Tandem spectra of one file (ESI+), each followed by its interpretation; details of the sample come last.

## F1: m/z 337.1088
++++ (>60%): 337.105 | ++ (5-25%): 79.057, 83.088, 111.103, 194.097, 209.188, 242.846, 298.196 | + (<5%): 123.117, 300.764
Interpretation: Tentative composition C18H18NaO5+. This scan alone may not settle the call. Eluted at 7.9 min.

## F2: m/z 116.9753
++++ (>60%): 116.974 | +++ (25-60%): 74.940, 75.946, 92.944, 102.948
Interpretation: Reads as inorganic or metal-containing ion. This scan alone may not settle the call. Eluted at 8.1 min.

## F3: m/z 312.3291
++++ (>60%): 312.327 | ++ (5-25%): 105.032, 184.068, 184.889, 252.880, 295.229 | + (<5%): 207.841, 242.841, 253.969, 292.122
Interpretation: Tentative composition C20H42NO+. This scan alone may not settle the call. Eluted at 8.2 min.

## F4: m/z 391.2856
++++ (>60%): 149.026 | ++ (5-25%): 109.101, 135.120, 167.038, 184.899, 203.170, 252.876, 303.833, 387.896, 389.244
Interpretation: C24H39O4+; most likely C24H38O4 as [M+H]+. No structure assigned. Much of the strong signal is not assigned to this ion. Eluted at 8.2 min.

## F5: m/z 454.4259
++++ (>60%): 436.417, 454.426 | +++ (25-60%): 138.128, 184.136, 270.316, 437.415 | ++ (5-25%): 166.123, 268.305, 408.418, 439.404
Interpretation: Composition C28H56NO3+; not identified further. This scan alone may not settle the call. Eluted at 8.2 min.
Peak formulas, by exact mass: m/z 138.128 C9H16N+; m/z 166.123 C10H16NO+; m/z 270.316 C18H40N+; m/z 408.418 C27H54NO+ (loss of CH2O2); m/z 436.417 C28H54NO2+ (loss of H2O); m/z 454.426 C28H56NO3+ precursor

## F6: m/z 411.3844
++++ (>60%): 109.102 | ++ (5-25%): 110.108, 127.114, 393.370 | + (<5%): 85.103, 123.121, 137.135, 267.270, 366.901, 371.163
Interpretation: C26H51O3+; most likely C26H50O3 as [M+H]+. No structure assigned. This scan alone may not settle the call. Eluted at 8.3 min.
Peak formulas, by exact mass: m/z 109.102 C8H13+; m/z 267.270 C18H35O+; m/z 393.370 C26H49O2+ (loss of H2O)

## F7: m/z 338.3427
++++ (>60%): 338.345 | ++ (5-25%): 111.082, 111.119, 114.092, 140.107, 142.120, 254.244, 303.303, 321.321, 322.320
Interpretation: Tentative composition C22H44NO+. Eluted at 8.3 min.

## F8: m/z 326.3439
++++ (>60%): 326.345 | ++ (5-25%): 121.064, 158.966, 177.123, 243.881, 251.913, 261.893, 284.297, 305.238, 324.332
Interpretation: Tentative composition C21H44NO+. This scan alone may not settle the call. Eluted at 8.3 min.

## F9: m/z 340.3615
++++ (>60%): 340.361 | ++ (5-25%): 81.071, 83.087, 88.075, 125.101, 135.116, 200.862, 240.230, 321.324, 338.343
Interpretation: Tentative composition C22H46NO+. This scan alone may not settle the call. Eluted at 8.5 min.

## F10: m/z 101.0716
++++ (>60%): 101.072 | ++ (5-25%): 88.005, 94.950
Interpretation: Tentative composition C4H9N2O+. This scan alone may not settle the call. Eluted at 8.5 min.

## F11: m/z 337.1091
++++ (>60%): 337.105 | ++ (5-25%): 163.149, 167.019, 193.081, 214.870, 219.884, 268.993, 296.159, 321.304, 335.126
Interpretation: Tentative composition C18H18NaO5+. This scan alone may not settle the call. Eluted at 8.5 min.

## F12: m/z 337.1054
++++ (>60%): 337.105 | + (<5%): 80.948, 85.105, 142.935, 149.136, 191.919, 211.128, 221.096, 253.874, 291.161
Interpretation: Tentative composition C18H18NaO5+. This scan alone may not settle the call. Eluted at 8.6 min.

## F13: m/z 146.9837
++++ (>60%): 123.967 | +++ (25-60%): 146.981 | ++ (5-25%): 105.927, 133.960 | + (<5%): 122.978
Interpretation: Reads as inorganic or metal-containing ion. Eluted at 8.6 min.

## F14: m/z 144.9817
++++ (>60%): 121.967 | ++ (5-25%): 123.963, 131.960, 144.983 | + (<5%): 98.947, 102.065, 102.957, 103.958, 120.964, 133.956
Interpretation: Reads as inorganic or metal-containing ion. Eluted at 8.7 min.

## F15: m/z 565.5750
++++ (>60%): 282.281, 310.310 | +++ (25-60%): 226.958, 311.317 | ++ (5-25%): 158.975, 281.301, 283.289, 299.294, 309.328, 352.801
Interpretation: [M+H]+ of C36H72N2O2; probably N-[2-(hexadecanoylamino)ethyl]octadecanamide, CCCCCCCCCCCCCCCCCC(=O)NCCNC(=O)CCCCCCCCCCCCCCC or a near isomer. Likely class: Fatty Acyls. This scan alone may not settle the call. Eluted at 8.8 min.
Peak formulas, by exact mass: m/z 282.281 C18H36NO+; m/z 299.294 C19H39O2+; m/z 309.328 C20H41N2+; m/z 310.310 C20H40NO+
Ranked candidates for C36H72N2O2 [M+H]+: N-[2-(hexadecanoylamino)ethyl]octadecanamide, CCCCCCCCCCCCCCCCCC(=O)NCCNC(=O)CCCCCCCCCCCCCCC 74%; something else 26%

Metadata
Source: Homo sapiens
Acquired on: impact
Preparation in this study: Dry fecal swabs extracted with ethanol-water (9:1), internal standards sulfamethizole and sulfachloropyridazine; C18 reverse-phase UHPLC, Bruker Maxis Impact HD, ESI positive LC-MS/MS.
Clinical group: healthy
Time: day 6
Extract: ethanol-water (9:1)
Method: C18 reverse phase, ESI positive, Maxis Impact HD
Material: feces
Project: Malawi Legume Study
